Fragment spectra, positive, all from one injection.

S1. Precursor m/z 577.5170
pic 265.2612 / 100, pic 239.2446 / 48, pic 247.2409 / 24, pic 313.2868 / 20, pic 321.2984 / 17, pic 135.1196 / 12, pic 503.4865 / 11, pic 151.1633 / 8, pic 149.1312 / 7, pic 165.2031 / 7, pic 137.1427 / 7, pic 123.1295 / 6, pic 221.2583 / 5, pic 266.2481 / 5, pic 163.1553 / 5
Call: Best ion formula, uncertain: C37H69O4+. Retention 1678 s.

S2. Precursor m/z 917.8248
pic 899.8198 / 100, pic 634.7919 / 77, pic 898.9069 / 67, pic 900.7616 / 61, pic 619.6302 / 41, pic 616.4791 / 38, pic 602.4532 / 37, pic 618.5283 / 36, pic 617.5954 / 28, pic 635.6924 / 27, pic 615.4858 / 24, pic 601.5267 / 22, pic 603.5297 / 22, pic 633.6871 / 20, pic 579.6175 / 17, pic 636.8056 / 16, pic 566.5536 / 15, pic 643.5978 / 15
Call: Best ion formula, uncertain: C57H109N2O6+. This ion alone may not settle the call. Retention 1678 s.

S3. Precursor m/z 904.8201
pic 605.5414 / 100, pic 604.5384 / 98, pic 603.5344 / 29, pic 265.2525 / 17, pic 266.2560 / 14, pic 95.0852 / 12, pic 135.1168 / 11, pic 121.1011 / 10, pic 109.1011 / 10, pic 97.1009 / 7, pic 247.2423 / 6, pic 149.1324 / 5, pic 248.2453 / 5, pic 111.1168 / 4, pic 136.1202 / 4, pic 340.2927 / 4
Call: Best ion formula, uncertain: C57H108NO6+. The selected precursor is its M+2 isotope peak. Retention 1678 s.

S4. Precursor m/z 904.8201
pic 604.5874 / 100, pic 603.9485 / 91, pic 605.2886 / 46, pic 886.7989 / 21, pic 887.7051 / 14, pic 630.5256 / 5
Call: Best ion formula, uncertain: C57H108NO6+. The selected precursor is its M+2 isotope peak. Retention 1679 s.

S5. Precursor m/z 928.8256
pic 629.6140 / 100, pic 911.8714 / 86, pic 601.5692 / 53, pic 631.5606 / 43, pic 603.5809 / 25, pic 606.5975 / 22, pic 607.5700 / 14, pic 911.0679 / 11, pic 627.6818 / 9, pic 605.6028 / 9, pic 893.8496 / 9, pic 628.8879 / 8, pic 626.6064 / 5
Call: Best ion formula, uncertain: C59H110NO6+. A better scan would help confirm this. Retention 1681 s.

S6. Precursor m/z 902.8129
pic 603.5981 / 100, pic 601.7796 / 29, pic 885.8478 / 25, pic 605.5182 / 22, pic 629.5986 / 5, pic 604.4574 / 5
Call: Composition C57H108NO6+; not identified further. A better scan would help confirm this. Retention 1683 s.

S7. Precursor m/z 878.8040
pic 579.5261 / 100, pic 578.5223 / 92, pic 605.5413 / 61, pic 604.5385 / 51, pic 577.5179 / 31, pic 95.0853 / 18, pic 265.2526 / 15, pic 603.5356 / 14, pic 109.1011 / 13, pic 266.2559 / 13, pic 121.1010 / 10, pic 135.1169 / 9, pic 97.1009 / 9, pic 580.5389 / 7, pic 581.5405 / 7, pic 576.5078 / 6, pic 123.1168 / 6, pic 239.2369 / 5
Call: Composition C55H106NO6+; not identified further. The selected precursor is its M+2 isotope peak. Retention 1685 s.

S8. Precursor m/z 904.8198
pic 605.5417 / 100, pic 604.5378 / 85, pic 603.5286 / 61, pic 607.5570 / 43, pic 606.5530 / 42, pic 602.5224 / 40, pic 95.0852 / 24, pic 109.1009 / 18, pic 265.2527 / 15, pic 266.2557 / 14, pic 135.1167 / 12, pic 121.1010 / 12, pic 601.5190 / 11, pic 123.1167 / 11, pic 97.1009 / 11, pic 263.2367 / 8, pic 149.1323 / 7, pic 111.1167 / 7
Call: Best ion formula, uncertain: C57H108NO6+. The selected precursor is its M+2 isotope peak. Retention 1686 s.

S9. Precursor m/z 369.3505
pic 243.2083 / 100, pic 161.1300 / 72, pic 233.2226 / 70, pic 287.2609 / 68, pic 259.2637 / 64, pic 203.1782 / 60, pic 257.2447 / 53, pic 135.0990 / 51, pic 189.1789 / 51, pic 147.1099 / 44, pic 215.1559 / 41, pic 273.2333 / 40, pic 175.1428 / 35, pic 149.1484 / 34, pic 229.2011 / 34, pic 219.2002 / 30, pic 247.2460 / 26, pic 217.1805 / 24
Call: Best ion formula, uncertain: C27H45+. A better scan would help confirm this. Much of the strong signal is not assigned to this ion. Retention 1689 s.

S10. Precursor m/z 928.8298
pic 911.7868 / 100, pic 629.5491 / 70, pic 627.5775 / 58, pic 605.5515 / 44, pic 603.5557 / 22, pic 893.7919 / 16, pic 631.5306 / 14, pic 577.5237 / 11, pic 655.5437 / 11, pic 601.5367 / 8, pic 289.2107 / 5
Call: Composition C59H110NO6+; not identified further. (p = 1.00). Retention 1690 s.
Peak formulas, by exact mass: 603.5557: C36H75O6+; 605.5515: C39H73O4+; 629.5491: C41H73O4+; 631.5306: C40H71O5+; 893.7919: C59H105O5+

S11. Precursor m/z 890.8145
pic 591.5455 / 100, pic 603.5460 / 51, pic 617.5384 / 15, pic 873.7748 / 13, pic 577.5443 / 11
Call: Best ion formula, uncertain: C56H108NO6+. Retention 1690 s.

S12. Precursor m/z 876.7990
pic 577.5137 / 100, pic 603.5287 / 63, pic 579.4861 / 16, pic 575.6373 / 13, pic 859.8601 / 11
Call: Composition C55H106NO6+; not identified further. Retention 1691 s.

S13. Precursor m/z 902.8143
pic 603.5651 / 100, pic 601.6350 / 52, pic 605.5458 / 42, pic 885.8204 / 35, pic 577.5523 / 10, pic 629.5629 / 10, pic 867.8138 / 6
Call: Best ion formula, uncertain: C57H108NO6+. A better scan would help confirm this. Retention 1692 s.

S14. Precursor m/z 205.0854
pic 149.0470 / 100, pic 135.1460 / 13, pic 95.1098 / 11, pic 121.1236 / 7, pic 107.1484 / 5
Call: Composition C12H13O3+; not identified further. A better scan would help confirm this. Much of the strong signal is not assigned to this ion. Retention 1694 s.

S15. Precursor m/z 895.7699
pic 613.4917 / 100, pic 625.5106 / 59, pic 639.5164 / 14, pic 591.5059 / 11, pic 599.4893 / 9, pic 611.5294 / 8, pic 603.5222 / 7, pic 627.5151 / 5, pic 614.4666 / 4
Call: Composition C56H104NaO6+; not identified further. A better scan would help confirm this. Retention 1695 s.

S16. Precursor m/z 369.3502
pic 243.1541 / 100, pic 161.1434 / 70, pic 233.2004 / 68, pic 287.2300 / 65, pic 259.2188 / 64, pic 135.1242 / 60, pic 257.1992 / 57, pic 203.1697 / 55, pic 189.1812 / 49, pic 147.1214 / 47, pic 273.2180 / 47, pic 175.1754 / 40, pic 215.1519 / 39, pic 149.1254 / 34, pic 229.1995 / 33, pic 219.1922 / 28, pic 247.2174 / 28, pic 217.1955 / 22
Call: Best ion formula, uncertain: C27H45+. A better scan would help confirm this. Much of the strong signal is not assigned to this ion. Retention 1699 s.

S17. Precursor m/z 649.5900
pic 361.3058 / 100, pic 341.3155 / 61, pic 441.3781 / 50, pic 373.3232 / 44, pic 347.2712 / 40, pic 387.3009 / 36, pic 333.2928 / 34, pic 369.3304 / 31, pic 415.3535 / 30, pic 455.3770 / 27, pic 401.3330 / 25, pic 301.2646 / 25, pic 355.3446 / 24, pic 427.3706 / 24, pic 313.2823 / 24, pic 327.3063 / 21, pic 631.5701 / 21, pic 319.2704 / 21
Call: Best ion formula, uncertain: C45H77O2+. A better scan would help confirm this. Much of the strong signal is not assigned to this ion. Retention 1703 s.

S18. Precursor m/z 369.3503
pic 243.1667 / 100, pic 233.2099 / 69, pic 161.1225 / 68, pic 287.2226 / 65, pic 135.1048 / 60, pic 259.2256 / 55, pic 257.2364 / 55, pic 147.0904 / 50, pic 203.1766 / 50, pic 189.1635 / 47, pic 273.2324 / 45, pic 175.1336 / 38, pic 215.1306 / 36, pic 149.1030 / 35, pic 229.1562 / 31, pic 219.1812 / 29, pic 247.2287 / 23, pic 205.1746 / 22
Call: Best ion formula, uncertain: C27H45+. A better scan would help confirm this. Much of the strong signal is not assigned to this ion. Retention 1707 s.

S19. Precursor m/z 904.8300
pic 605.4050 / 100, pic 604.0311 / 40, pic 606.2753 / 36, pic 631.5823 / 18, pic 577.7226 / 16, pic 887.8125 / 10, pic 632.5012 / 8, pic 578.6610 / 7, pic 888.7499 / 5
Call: Best ion formula, uncertain: C57H110NO6+. Much of the strong signal is not assigned to this ion. Retention 1708 s.

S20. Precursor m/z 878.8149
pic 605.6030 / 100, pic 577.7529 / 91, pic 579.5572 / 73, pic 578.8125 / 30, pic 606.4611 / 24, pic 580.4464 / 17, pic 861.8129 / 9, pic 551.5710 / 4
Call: Best ion formula, uncertain: C55H108NO6+. Retention 1710 s.

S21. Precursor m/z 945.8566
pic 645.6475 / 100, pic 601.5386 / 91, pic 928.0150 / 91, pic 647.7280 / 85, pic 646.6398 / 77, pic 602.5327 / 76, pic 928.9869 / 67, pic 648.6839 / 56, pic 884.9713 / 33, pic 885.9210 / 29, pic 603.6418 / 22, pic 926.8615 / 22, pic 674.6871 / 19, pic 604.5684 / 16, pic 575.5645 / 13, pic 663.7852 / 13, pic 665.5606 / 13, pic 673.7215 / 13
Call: Best ion formula, uncertain: C59H113N2O6+. This ion alone may not settle the call. Retention 1711 s.

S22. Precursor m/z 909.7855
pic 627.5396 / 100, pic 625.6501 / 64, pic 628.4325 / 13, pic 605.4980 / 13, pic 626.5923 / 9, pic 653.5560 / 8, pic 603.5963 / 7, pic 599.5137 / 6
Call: Composition C57H106NaO6+; not identified further. A better scan would help confirm this. Retention 1713 s.

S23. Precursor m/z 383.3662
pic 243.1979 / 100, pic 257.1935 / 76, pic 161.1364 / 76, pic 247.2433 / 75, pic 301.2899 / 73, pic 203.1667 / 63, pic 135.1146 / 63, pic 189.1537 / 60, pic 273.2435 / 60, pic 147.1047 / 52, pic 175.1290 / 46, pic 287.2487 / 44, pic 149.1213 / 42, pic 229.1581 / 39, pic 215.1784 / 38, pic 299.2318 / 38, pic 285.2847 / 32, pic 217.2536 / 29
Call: Composition C28H47+; not identified further. A better scan would help confirm this. Much of the strong signal is not assigned to this ion. Retention 1715 s.

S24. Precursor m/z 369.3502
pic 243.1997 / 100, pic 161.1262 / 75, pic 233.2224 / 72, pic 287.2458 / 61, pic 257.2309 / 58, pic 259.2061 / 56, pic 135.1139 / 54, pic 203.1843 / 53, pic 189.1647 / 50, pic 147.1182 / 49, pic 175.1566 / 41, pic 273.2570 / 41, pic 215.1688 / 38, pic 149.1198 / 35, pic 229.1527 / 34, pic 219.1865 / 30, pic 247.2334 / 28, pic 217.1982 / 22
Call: Best ion formula, uncertain: C27H45+. A better scan would help confirm this. Much of the strong signal is not assigned to this ion. Retention 1718 s.

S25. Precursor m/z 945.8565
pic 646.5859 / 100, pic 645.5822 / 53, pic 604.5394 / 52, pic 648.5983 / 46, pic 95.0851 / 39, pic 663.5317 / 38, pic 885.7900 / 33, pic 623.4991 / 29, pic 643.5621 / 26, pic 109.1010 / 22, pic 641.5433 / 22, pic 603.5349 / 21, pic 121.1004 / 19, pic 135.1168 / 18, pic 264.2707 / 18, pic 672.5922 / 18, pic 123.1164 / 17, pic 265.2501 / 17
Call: Best ion formula, uncertain: C59H113N2O6+. This ion alone may not settle the call. (p = 0.77). Retention 1721 s.
Peak formulas, by exact mass: 95.0851: C7H11+; 109.1010: C8H13+; 121.1004: C9H13+; 123.1164: C9H15+; 135.1168: C10H15+; 603.5349: C39H71O4+; 623.4991: C36H67N2O6+; 641.5433: C37H73N2O6+; 643.5621: C37H75N2O6+; 645.5822: C42H77O4+; 663.5317: C39H71N2O6+; 672.5922: C43H78NO4+; 885.7900: C57H105O6+

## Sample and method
Species: Homo sapiens
Study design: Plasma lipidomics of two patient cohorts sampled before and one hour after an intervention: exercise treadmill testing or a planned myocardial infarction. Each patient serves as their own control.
Material: plasma
Extract: modified Folch chloroform/methanol
Method: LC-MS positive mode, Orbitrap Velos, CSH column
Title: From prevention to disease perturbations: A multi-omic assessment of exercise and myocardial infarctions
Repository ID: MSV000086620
